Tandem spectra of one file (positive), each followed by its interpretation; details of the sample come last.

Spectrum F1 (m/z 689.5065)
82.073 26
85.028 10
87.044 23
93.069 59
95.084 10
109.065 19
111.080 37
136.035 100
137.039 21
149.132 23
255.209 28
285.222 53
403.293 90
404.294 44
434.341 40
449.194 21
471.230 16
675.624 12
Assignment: Fragments with one fitting formula: 149.132 C11H17+, 93.069 C7H9+, 87.044 C4H7O2+, 85.028 C4H5O2+. No formula scored well. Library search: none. tR 7.9 min.

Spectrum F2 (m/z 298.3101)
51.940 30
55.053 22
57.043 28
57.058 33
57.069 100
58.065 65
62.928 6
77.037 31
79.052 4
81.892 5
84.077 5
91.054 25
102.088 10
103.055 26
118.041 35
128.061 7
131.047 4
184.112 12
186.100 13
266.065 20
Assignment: Best ion formula, uncertain: C19H40NO+. tR 7.9 min.

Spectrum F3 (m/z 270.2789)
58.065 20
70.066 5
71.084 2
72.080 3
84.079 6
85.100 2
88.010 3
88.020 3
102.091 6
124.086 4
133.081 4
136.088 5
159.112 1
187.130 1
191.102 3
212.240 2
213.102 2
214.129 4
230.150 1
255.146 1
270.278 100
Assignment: Best ion formula, uncertain: C17H36NO+. tR 7.9 min.
Peaks:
  m/z 58.065 C3H8N+
  m/z 70.066 C4H8N+
  m/z 72.080 C4H10N+
  m/z 85.100 C6H13+
  m/z 102.091 C5H12NO+
  m/z 270.278 C17H36NO+ (precursor)

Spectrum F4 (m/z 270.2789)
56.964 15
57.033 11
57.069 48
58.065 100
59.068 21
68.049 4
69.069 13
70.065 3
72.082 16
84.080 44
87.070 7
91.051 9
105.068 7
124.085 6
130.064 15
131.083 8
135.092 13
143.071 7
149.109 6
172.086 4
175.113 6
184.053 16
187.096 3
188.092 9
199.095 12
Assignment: Likely formula C17H35NO ([M+H]+, ion C17H36NO+). tR 7.9 min.
Peaks:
  m/z 57.033 C3H5O+
  m/z 57.069 C4H9+
  m/z 58.065 C3H8N+
  m/z 68.049 C4H6N+
  m/z 69.069 C5H9+
  m/z 72.082 C4H10N+
  m/z 84.080 C5H10N+

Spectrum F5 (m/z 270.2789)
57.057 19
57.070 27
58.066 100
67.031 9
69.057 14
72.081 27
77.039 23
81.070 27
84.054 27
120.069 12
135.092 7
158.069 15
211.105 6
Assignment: Best ion formula, uncertain: C17H36NO+. tR 7.9 min.
Peaks:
  m/z 57.070 C4H9+
  m/z 58.066 C3H8N+
  m/z 72.081 C4H10N+
  m/z 81.070 C6H9+

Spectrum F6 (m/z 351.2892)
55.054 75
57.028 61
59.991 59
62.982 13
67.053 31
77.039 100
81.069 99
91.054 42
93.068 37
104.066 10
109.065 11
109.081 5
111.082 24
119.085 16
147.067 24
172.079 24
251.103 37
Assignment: Best ion formula, uncertain: C22H39O3+. tR 7.9 min.
Peaks:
  m/z 55.054 C4H7+
  m/z 67.053 C5H7+
  m/z 77.039 C6H5+
  m/z 81.069 C6H9+
  m/z 91.054 C7H7+
  m/z 109.065 C7H9O+
  m/z 119.085 C9H11+

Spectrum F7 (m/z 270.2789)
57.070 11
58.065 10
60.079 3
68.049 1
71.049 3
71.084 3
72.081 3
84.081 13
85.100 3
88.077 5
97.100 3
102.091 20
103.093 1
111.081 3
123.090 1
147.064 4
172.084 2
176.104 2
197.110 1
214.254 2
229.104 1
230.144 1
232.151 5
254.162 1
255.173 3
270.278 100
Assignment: Likely formula C17H35NO ([M+H]+, ion C17H36NO+). A better scan would help confirm this. tR 7.9 min.
Peaks:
  m/z 57.070 C4H9+
  m/z 58.065 C3H8N+
  m/z 68.049 C4H6N+
  m/z 71.049 C4H7O+
  m/z 72.081 C4H10N+
  m/z 84.081 C5H10N+
  m/z 102.091 C5H12NO+
  m/z 111.081 C7H11O+
  m/z 270.278 C17H36NO+ (precursor)

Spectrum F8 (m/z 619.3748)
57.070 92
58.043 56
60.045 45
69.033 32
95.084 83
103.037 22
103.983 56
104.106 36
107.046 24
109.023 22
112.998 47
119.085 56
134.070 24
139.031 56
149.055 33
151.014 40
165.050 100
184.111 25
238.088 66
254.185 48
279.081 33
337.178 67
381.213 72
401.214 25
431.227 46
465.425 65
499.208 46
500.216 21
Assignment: Ion formula C40H52NaO4+; adduct and structure open. This ion alone may not settle the call. Some main peaks are unassigned, so the spectrum may be mixed. tR 7.9 min.

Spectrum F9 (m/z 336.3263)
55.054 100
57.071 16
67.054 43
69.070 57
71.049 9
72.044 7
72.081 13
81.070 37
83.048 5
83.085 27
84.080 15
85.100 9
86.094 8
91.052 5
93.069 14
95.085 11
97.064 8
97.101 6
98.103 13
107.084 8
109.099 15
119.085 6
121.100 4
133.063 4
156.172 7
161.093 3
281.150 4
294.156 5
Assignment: Likely formula C22H41NO ([M+H]+, ion C22H42NO+). tR 7.9 min.
Peaks:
  m/z 55.054 C4H7+
  m/z 67.054 C5H7+
  m/z 69.070 C5H9+
  m/z 71.049 C4H7O+
  m/z 72.044 C3H6NO+
  m/z 72.081 C4H10N+
  m/z 81.070 C6H9+
  m/z 83.085 C6H11+
  m/z 93.069 C7H9+
  m/z 95.085 C7H11+
  m/z 97.064 C6H9O+
  m/z 97.101 C7H13+
  m/z 119.085 C9H11+

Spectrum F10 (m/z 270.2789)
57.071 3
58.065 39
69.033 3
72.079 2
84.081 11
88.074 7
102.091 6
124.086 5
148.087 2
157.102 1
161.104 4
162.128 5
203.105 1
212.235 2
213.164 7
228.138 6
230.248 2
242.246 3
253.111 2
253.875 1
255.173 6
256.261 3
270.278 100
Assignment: Best ion formula, uncertain: C17H36NO+. tR 7.9 min.
Peaks:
  m/z 57.071 C4H9+
  m/z 58.065 C3H8N+
  m/z 69.033 C4H5O+
  m/z 84.081 C5H10N+
  m/z 102.091 C5H12NO+
  m/z 230.248 C14H32NO+
  m/z 270.278 C17H36NO+ (precursor)

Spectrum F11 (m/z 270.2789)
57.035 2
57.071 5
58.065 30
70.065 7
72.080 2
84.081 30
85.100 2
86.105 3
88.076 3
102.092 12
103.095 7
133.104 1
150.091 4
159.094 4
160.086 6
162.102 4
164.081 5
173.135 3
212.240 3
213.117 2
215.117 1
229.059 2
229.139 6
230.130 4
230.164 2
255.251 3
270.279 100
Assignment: Likely formula C17H35NO ([M+H]+, ion C17H36NO+). tR 8.0 min.
Peaks:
  m/z 57.071 C4H9+
  m/z 58.065 C3H8N+
  m/z 70.065 C4H8N+
  m/z 72.080 C4H10N+
  m/z 84.081 C5H10N+
  m/z 85.100 C6H13+
  m/z 88.076 C4H10NO+
  m/z 102.092 C5H12NO+
  m/z 270.279 C17H36NO+ (precursor)

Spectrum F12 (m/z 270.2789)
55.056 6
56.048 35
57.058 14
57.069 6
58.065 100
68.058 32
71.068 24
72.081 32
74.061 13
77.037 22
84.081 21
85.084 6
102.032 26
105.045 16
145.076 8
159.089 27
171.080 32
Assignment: Best ion formula, uncertain: C17H36NO+. tR 8.0 min.

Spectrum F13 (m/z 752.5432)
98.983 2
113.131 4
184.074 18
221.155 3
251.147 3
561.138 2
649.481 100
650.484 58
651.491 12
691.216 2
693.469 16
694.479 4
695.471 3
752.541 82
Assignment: Best ion formula, uncertain: C44H75NNaO7+. tR 8.0 min.
Peaks:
  m/z 184.074 C10H11NNaO+
  m/z 650.484 C40H67NaO5+•
  m/z 693.469 C41H66NaO7+
  m/z 752.541 C44H75NNaO7+ (precursor)

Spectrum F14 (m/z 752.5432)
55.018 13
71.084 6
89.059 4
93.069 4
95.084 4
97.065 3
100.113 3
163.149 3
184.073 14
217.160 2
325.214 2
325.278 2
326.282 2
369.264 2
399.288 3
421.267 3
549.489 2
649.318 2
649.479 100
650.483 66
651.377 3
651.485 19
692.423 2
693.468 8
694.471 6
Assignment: Best ion formula, uncertain: C44H75NNaO7+. tR 8.0 min.
Peaks:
  m/z 55.018 C3H3O+
  m/z 184.073 C10H11NNaO+
  m/z 693.468 C41H66NaO7+

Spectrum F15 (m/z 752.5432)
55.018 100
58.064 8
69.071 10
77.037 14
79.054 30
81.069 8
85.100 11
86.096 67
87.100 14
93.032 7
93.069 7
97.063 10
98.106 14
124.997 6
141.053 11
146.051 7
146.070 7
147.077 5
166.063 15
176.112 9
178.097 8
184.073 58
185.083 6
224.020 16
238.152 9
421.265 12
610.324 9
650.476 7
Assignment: Fragments with one fitting formula: 93.069 C7H9+, 86.096 C5H12N+, 79.054 C6H7+, 69.071 C5H9+, 55.018 C3H3O+. No formula scored well. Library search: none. tR 8.0 min.

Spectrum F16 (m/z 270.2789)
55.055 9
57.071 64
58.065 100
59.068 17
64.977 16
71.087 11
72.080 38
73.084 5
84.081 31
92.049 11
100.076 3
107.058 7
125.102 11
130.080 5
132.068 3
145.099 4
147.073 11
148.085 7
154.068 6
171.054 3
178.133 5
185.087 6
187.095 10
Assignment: Ion formula C17H36NO+; adduct and structure open. A better scan would help confirm this. tR 8.0 min.
Peaks:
  m/z 55.055 C4H7+
  m/z 57.071 C4H9+
  m/z 58.065 C3H8N+
  m/z 72.080 C4H10N+
  m/z 84.081 C5H10N+

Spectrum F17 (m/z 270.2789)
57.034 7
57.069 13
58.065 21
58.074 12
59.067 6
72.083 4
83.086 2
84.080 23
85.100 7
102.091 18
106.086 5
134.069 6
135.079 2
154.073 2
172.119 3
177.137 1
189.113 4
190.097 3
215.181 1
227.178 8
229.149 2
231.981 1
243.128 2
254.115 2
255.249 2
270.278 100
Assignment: Likely formula C17H35NO ([M+H]+, ion C17H36NO+). tR 8.0 min.
Peaks:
  m/z 57.069 C4H9+
  m/z 58.065 C3H8N+
  m/z 83.086 C6H11+
  m/z 84.080 C5H10N+
  m/z 102.091 C5H12NO+
  m/z 270.278 C17H36NO+ (precursor)

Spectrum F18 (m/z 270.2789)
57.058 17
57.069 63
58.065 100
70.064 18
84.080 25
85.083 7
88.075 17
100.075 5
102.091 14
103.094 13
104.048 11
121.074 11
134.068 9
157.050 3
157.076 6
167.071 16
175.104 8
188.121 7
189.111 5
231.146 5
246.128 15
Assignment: Ion formula C17H36NO+; adduct and structure open. A better scan would help confirm this. tR 8.0 min.
Peaks:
  m/z 57.069 C4H9+
  m/z 58.065 C3H8N+
  m/z 70.064 C4H8N+
  m/z 84.080 C5H10N+
  m/z 88.075 C4H10NO+
  m/z 100.075 C5H10NO+
  m/z 102.091 C5H12NO+

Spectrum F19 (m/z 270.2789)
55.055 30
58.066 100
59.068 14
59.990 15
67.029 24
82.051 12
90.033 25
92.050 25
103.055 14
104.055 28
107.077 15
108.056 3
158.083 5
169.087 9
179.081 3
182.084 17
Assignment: Ion formula C17H36NO+; adduct and structure open. A better scan would help confirm this. tR 8.0 min.

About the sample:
Organism or sample type: Tunicata
Acquired on: 6545 Q-TOF LC/MS
Study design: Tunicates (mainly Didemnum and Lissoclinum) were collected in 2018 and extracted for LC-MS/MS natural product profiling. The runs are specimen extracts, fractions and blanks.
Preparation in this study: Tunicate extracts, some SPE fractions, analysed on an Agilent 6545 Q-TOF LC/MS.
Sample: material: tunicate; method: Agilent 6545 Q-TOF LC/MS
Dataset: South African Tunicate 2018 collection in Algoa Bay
Tags: tunicate, Didemnum, lissoclinum, Proteobacteria, Natural Product, South African
